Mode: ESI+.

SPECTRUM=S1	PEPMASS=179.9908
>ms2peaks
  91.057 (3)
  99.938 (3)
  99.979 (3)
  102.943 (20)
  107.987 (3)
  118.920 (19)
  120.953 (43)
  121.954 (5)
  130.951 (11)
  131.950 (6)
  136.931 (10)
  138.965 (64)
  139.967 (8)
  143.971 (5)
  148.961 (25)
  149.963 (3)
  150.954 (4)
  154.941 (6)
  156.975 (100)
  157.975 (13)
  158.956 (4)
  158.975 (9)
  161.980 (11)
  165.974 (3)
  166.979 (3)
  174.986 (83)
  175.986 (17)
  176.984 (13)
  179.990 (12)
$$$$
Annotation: Likely inorganic or metal-containing ion. RT = 14 s

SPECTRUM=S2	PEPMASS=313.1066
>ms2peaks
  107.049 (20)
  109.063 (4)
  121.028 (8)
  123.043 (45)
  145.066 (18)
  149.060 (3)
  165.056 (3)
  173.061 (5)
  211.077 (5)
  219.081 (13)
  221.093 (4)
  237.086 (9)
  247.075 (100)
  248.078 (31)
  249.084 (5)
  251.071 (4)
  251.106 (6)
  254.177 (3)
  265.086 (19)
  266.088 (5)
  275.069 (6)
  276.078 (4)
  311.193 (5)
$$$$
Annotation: C18H17O5+; most likely C18H16O5 as [M+H]+. No structure assigned. RT = 206 s.
Assigned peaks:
m/z 107.049 C7H7O+
m/z 121.028 C7H5O2+ loss of C11H12O3
m/z 145.066 C10H9O+ loss of C8H8O4
m/z 219.081 C16H11O+ loss of C2H6O4
m/z 247.075 C17H11O2+ loss of CH6O3
m/z 251.071 C16H11O3+ loss of C2H6O2
m/z 251.106 C17H15O2+ loss of CH2O3
m/z 265.086 C17H13O3+ loss of CH4O2

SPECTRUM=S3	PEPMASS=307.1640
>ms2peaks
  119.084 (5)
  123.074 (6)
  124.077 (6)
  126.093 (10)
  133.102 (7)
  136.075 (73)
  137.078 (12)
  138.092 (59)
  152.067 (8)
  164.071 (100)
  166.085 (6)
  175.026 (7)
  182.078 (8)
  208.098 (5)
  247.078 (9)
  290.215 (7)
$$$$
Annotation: Tentative composition C16H23N2O4+. A better scan would help confirm this. RT = 208 s.
Assigned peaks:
m/z 133.102 C10H13+ loss of C6H10N2O4
m/z 136.075 C8H10NO+ loss of C8H13NO3
m/z 138.092 C8H12NO+ loss of C8H11NO3
m/z 164.071 C9H10NO2+ loss of C7H13NO2
m/z 208.098 C11H14NO3+ loss of C5H9NO

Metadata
Organism: Ceratotherium simum simum
Acquired on: maXis
Preparation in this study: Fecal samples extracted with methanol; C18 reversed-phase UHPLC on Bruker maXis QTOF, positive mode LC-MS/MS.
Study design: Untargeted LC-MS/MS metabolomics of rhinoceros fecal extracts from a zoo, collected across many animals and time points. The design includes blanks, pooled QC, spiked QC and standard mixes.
Material: feces
Method: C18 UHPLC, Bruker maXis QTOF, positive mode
Extract: methanol
Project: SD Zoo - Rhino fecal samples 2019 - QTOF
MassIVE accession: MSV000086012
